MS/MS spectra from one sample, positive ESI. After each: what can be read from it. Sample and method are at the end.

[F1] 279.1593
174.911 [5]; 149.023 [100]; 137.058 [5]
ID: Ion formula probably C16H23O4+. Elutes at 774 s. CE 30.
Structure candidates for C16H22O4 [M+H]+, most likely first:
- 0.34 Dibutyl phthalate, CCCCOC(=O)c1ccccc1C(=O)OCCCC
- 0.04 Diisobutyl phthalate, CC(C)COC(=O)c1ccccc1C(=O)OCC(C)C
- 0.62 something else

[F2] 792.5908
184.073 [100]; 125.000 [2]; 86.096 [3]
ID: Likely the lipid PC O-38:6 (C46H82NO7P, [M+H]+). Elutes at 772 s. CE 30.

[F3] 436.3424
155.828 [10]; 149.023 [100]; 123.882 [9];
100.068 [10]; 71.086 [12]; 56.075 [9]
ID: Ion formula probably C26H46NO4+. Elutes at 775 s. CE 30.

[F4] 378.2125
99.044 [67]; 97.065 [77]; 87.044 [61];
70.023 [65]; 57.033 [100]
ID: C17H32NO8+; most likely C17H28O8 as [M+NH4]+. No structure assigned. A better scan would help confirm this. Elutes at 775 s. CE 30.
Structure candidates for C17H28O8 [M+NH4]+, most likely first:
- 0.34 C(OCC(COCC1CO1)(COCC1CO1)COCC1CO1)C1CO1
- 0.05 CCC(=O)OCC(COC(=O)CC)(COC(=O)CC)COC(=O)CC
- 0.61 something else

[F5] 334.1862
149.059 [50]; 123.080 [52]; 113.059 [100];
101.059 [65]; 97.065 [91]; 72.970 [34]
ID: Ion formula probably C15H28NO7+. A better scan would help confirm this. Elutes at 772 s. CE 30.

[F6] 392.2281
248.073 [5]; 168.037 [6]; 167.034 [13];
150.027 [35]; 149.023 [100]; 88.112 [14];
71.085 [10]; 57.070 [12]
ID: Ion formula probably C18H34NO8+. The call may need more than this one scan. The spectrum may be mixed. Elutes at 774 s. CE 30.

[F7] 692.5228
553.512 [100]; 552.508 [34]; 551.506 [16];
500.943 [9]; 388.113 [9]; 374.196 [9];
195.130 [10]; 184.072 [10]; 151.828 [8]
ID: The ion is C37H75NO8P+. Elutes at 773 s. CE 30.

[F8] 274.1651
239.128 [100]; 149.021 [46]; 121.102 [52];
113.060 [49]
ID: Ion formula probably C13H24NO5+. A better scan would help confirm this. The spectrum may be mixed. Elutes at 774 s. CE 30.

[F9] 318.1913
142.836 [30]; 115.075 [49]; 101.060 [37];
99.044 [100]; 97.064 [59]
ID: Ion formula probably C15H28NO6+. Elutes at 774 s. CE 30.

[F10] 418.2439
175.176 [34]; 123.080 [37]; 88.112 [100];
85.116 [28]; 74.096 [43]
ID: Ion formula probably C20H36NO8+. A better scan would help confirm this. The spectrum may be mixed. Elutes at 776 s. CE 30.

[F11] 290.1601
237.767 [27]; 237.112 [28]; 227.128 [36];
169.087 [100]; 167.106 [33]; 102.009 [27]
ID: The ion is C13H24NO6+. A better scan would help confirm this. Elutes at 775 s. CE 30.

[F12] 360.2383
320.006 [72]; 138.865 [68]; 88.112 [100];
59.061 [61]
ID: Ion formula probably C18H34NO6+. This ion alone may not settle the call. Much of the strong signal is not assigned to this ion. The spectrum may be mixed. Elutes at 775 s. CE 30.

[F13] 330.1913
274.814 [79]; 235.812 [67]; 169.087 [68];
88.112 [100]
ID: Ion formula probably C16H28NO6+. A better scan would help confirm this. The spectrum may be mixed. Elutes at 771 s. CE 30.

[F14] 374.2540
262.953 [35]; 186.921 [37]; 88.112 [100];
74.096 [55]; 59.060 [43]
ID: Ion formula probably C19H36NO6+. A better scan would help confirm this. The spectrum may be mixed. Elutes at 776 s. CE 30.

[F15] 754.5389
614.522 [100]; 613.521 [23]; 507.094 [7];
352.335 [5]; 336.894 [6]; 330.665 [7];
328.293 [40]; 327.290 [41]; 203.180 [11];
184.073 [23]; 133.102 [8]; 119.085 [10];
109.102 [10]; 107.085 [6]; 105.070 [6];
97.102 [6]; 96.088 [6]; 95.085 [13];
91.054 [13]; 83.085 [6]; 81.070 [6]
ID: Assigned ions: 327.290 C20H39O3+, 184.073 C5H15NO4P+. The ion is C42H77NO8P+. Elutes at 774 s. CE 30.

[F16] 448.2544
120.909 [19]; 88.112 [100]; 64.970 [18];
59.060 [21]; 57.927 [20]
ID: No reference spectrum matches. No confident formula. Small ions: 88.112 C5H14N+, 59.060 C2H7N2+. The spectrum may be mixed. Elutes at 776 s. CE 30.

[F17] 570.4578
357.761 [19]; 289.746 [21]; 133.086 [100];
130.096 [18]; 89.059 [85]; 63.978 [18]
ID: C29H64NO9+; most likely C29H60O9 as [M+NH4]+. No structure assigned. A better scan would help confirm this. Elutes at 776 s. CE 30.
Structure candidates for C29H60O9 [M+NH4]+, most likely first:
- 0.29 CCCCCCCCCCCCCOCCOCCOCCOCCOCCOCCOCCOCCO
- 0.04 CC(C)CCCCCCCCCCOCCOCCOCCOCCOCCOCCOCCOCCO
- 0.03 CCCCCCCCCCCCOCC(C)OCCOCCOCCOCCOCCOCCOCCO
- 0.64 something else

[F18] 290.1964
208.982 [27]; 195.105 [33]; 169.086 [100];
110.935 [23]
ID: Ion formula probably C14H28NO5+. A better scan would help confirm this. Much of the strong signal is not assigned to this ion. The spectrum may be mixed. Elutes at 773 s. CE 30.

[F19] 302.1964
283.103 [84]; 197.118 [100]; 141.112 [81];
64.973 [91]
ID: Ion formula probably C15H28NO5+. A better scan would help confirm this. Much of the strong signal is not assigned to this ion. Elutes at 771 s. CE 30.

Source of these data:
Species: Caenorhabditis elegans
MS platform: Thermo Orbitrap ID-X Tribrid
Material: whole worms (day 1 adults)
Genotype: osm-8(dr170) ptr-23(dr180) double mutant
Medium: NGM plates with OP50, 51 mM NaCl
Method: positive mode lipidomics, C18
Time: day 1 adult
Sample: sample source: C.Elegans tissue
Study: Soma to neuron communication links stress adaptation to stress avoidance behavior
